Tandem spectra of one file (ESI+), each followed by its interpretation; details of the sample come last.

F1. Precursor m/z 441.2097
95.0855 (6, C7H11+), 109.1015 (7, C8H13+), 121.0627 (12, C6H10NaO+), 123.0416 (100, C5H8NaO2+), 123.0805 (8, C8H11O+), 125.0207 (9, C4H6NaO3+), 137.0576 (28, C6H10NaO2+), 165.0527 (8, C7H10NaO3+), 179.0680 (23, C8H12NaO3+), 181.0834 (19, C8H14NaO3+), 193.0836 (26, C9H14NaO3+), 195.0993 (11, C9H16NaO3+), 197.0781 (14, C8H14NaO4+), 209.0789 (10, C9H14NaO4+), 221.1143 (8, C11H18NaO3+), 223.0937 (8, C10H16NaO4+), 235.0948 (6, C11H16NaO4+), 235.1308 (11, C12H20NaO3+), 237.1101 (51, C11H18NaO4+), 251.1252 (31, C12H20NaO4+), 253.1053 (16, C11H18NaO5+), 253.1408 (6, C12H22NaO4+), 267.1206 (9, C12H20NaO5+), 293.1363 (6, C14H22NaO5+), 295.1158 (8, C13H20NaO6+), 295.1509 (8, C14H24NaO5+), 311.1470 (27, C14H24NaO6+), 367.1744 (11)
What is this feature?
Ion C20H34NaO9+, likely [M+Na]+ of C20H34O9; structure open. Elutes at 10.9 min.

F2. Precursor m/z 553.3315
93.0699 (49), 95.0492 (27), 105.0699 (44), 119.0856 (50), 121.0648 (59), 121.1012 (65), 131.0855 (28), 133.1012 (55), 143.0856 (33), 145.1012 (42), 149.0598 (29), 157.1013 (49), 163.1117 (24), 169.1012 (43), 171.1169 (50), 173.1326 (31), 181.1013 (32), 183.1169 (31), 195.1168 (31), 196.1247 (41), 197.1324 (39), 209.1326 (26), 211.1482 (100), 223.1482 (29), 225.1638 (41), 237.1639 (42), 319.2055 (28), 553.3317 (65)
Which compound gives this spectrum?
Candidate ion formulas, none certain: C37H45O4+ (score 0.66, explains 100%). The first would be C37H44O4 as [M+H]+. Under C37H45O4+: main product ions: 319.2055 C23H27O+, 237.1639 C18H21+, 225.1638 C17H21+, 223.1482 C17H19+, 211.1482 C16H19+, 209.1326 C16H17+, 197.1324 C15H17+, 195.1168 C15H15+, 183.1169 C14H15+, 181.1013 C14H13+, 173.1326 C13H17+, 171.1169 C13H15+, 169.1012 C13H13+, 163.1117 C11H15O+, 157.1013 C12H13+, 149.0598 C9H9O2+, 145.1012 C11H13+, 143.0856 C11H11+, 133.1012 C10H13+, 131.0855 C10H11+, 121.1012 C9H13+, 121.0648 C8H9O+, 119.0856 C9H11+, 105.0699 C8H9+, 95.0492 C6H7O+, 93.0699 C7H9+. Elutes at 10.9 min.

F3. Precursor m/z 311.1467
81.0700 (3, C6H9+), 95.0855 (6, C7H11+), 97.0649 (6, C6H9O+), 99.0440 (4, C5H7O2+), 101.0598 (4, C5H9O2+), 107.0856 (3, C8H11+), 109.1014 (9, C8H13+), 111.0804 (5, C7H11O+), 113.0596 (3, C6H9O2+), 121.0625 (5, C6H10NaO+), 123.0416 (42, C5H8NaO2+), 123.0805 (13, C8H11O+), 123.1170 (5, C9H15+), 125.0210 (6, C4H6NaO3+), 137.0574 (17, C6H10NaO2+), 137.0963 (5, C9H13O+), 139.0744 (4, C8H11O2+), 175.0347 (6), 179.0677 (20, C8H12NaO3+), 181.0835 (27, C8H14NaO3+), 193.0836 (23, C9H14NaO3+), 195.0985 (6, C9H16NaO3+), 223.0942 (5, C10H16NaO4+ loss of C4H8O2), 237.1098 (53, C11H18NaO4+ loss of C3H6O2), 251.1251 (4, C12H20NaO4+ loss of C2H4O2), 253.1043 (11, C11H18NaO5+ loss of C3H6O), 253.1410 (10, C12H22NaO4+ loss of C2H2O2), 311.1465 (100, C14H24NaO6+ (precursor))
Best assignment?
Ion C14H24NaO6+, likely [M+Na]+ of C14H24O6; structure open. Elutes at 11.0 min.

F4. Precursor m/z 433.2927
97.0648 (1, C6H9O+), 123.0416 (2, C5H8NaO2+), 123.0801 (1), 137.0577 (1, C6H10NaO2+), 197.0786 (1, C8H14NaO4+), 211.0931 (1), 253.1409 (1, C12H22NaO4+), 331.1885 (1), 361.2723 (1), 369.2403 (14), 383.2558 (4), 385.2717 (1), 386.2429 (1), 400.2586 (1), 401.2664 (8, C23H38NaO4+ loss of CH4O), 415.2821 (18, C24H40NaO4+ loss of H2O), 433.2923 (100, C24H42NaO5+ (precursor))
What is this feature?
Tentative composition C24H42NaO5+. A better scan would help confirm this. Elutes at 11.0 min.

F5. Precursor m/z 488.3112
81.0700 (2), 83.0856 (3), 95.0855 (5, C7H11+), 97.0651 (4, C6H9O+), 99.0442 (6, C5H7O2+), 109.0648 (2), 109.1013 (6, C8H13+), 113.0600 (3), 115.0752 (3), 120.9663 (3), 121.1008 (3), 123.0415 (6, C5H8NaO2+), 123.0805 (5, C8H11O+), 123.1169 (4), 137.0569 (3), 145.9979 (4, C2H6NNaO3P+), 169.0858 (3), 176.9924 (27, C3H7NaO5P+), 192.1841 (2), 195.0026 (4), 195.1376 (4, C12H19O2+), 197.0781 (3), 209.0788 (5), 210.0807 (3), 224.0982 (2), 365.3023 (4), 427.2587 (6, C21H41NaO5P+ loss of C2H7NO), 445.2692 (100, C21H43NaO6P+ loss of C2H5N)
Which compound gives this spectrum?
Tentatively the lipid LPE O-18:1 (C23H48NO6P, [M+Na]+). Elutes at 11.0 min.

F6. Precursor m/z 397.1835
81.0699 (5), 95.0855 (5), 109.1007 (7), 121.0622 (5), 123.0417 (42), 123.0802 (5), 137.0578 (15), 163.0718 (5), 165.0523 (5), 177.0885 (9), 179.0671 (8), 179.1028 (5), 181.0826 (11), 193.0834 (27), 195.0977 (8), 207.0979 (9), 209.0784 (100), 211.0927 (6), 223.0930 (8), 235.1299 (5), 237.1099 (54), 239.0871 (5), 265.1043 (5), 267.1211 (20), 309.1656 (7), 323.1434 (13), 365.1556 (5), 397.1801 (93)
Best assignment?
Low-mass fragments fit 123.0802 C8H11O+, 109.1007 C8H13+, 95.0855 C7H11+, 81.0699 C6H9+. Elutes at 11.0 min.

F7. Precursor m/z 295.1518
95.0856 (1), 97.0650 (2), 99.0438 (1), 109.1012 (2), 121.1012 (2), 123.0416 (30, C5H8NaO2+), 123.0805 (6, C8H11O+), 123.1167 (1), 137.0575 (7, C6H10NaO2+), 137.0962 (2), 149.1324 (2), 163.0727 (1), 177.0891 (3), 179.0679 (46, C8H12NaO3+), 179.1046 (2), 181.0840 (3), 195.0992 (43, C9H16NaO3+), 207.0990 (4, C10H16NaO3+ loss of C4H8O2), 221.1149 (4), 223.0936 (1), 235.1305 (2), 237.1099 (100, C11H18NaO4+ loss of C3H6O), 249.1091 (2), 295.1518 (86, C14H24NaO5+ (precursor))
What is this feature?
Ion C14H24NaO5+, likely [M+Na]+ of C14H24O5; structure open. Elutes at 11.0 min.

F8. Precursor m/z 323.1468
81.0702 (1), 95.0855 (2, C7H11+), 98.9843 (3), 99.0440 (1), 109.0645 (1), 109.1012 (2, C8H13+), 121.0633 (1), 121.1009 (1), 123.0417 (6, C5H8NaO2+), 123.0804 (2, C8H11O+), 123.1170 (1, C9H15+), 125.0212 (1), 137.0576 (2, C6H10NaO2+), 137.0963 (2, C9H13O+), 177.0889 (6, C9H14NaO2+), 179.0679 (2, C8H12NaO3+), 191.0682 (2, C9H12NaO3+), 193.0835 (5, C9H14NaO3+), 209.0787 (4, C9H14NaO4+), 219.0993 (3, C11H16NaO3+), 223.0945 (2, C10H16NaO4+), 235.1308 (13, C12H20NaO3+ loss of C3H4O3), 237.1096 (2, C11H18NaO4+ loss of C4H6O2), 263.1253 (1), 265.1049 (31, C12H18NaO5+ loss of C3H6O), 277.1398 (3), 305.1365 (1, C15H22NaO5+ loss of H2O), 323.1470 (100, C15H24NaO6+ (precursor))
Best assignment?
Ion C15H24NaO6+, likely [M+Na]+ of C15H24O6; structure open. Elutes at 11.0 min.

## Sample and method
Source given for the study: Coral
Instrument: Q Exactive
Material: whole coral
Dataset: Coral Organelles
Repository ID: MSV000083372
